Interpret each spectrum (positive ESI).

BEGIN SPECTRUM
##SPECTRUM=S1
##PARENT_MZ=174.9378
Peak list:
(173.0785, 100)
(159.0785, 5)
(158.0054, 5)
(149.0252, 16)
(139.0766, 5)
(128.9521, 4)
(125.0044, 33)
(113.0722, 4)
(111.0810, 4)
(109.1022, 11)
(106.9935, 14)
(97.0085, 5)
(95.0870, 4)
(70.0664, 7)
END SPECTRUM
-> Formula: undetermined. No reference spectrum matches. Retention time: 47 s.

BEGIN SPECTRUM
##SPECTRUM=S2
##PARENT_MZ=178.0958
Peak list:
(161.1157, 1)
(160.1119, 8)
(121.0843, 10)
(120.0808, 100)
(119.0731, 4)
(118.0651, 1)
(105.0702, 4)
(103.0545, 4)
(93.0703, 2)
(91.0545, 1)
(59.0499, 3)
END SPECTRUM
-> Tentative formulas, best first: C9H12N3O+ (score 0.24, explains 75%). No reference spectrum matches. Retention time: 142 s.

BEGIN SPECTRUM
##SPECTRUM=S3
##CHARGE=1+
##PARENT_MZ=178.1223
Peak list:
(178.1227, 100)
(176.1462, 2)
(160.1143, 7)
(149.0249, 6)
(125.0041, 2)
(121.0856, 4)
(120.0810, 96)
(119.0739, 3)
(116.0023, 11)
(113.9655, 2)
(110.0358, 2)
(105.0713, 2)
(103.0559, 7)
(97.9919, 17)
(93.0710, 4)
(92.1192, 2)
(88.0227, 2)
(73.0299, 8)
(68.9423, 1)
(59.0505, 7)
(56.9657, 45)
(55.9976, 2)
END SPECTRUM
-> Likely 5-methyl-2-phenylmorpholine, CC1COC(c2ccccc2)CN1 (C11H15NO, [M+H]+). Retention time: 243 s.
Ranked candidates for C11H15NO [M+H]+: 5-methyl-2-phenylmorpholine, CC1COC(c2ccccc2)CN1 71% | none of these 29%
Peaks: 59.0505 C3H7O+ | 103.0559 C8H7+ | 120.0810 C8H10N+ | 160.1143 C11H14N+ | 178.1227 precursor

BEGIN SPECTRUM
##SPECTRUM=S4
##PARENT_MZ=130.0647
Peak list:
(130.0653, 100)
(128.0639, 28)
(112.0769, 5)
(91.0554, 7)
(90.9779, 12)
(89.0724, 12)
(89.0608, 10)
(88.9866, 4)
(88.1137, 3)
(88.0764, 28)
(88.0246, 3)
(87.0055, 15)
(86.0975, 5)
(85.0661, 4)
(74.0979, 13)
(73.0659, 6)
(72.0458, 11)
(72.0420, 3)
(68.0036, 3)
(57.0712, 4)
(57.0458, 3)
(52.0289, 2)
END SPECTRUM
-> Ion formula probably C9H8N+. Retention time: 145 s.

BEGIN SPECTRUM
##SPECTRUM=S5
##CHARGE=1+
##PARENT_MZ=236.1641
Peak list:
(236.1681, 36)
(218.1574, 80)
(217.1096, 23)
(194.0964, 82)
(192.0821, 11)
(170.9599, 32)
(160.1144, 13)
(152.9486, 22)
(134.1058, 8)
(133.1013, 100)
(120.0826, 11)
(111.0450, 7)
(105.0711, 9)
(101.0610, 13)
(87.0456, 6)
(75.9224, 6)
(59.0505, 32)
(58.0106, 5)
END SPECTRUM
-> Ion formula probably C14H22NO2+. Retention time: 129 s.

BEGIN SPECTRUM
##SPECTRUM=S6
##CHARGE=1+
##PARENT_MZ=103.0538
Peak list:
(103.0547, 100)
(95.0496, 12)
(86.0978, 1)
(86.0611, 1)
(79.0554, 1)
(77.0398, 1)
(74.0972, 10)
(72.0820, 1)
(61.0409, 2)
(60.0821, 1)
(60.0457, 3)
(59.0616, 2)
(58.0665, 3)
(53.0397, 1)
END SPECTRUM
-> Ion formula probably C8H7+. This ion alone may not settle the call. Retention time: 143 s.

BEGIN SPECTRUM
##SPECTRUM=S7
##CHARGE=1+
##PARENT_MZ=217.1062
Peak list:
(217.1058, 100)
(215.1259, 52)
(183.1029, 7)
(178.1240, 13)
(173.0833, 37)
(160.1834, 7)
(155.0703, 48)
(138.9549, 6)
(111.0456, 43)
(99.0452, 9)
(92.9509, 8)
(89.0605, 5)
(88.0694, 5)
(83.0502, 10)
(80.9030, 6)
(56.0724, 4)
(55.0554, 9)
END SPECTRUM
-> Ion formula probably C10H17O5+. This ion alone may not settle the call. Retention time: 277 s.

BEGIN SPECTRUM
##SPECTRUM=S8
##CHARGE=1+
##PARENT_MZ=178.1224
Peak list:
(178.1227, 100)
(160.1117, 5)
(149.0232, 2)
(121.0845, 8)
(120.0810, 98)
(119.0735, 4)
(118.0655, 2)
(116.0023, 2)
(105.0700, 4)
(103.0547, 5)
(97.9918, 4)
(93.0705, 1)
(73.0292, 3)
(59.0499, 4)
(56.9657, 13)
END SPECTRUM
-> Likely 5-methyl-2-phenylmorpholine, CC1COC(c2ccccc2)CN1 (C11H15NO, [M+H]+). Retention time: 181 s.
Ranked candidates for C11H15NO [M+H]+: 5-methyl-2-phenylmorpholine, CC1COC(c2ccccc2)CN1 72% | none of these 28%
Peaks: 59.0499 C3H7O+ | 103.0547 C8H7+ | 120.0810 C8H10N+ | 160.1117 C11H14N+ | 178.1227 precursor

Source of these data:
Species named by the depositors: Law enforcement seizures, Powder
Preparation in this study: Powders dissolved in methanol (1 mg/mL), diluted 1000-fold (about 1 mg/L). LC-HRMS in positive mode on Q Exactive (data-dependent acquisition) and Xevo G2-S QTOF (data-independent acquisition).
Extract: methanol
Material: seized new psychoactive substance powder dissolved in methanol
Dataset: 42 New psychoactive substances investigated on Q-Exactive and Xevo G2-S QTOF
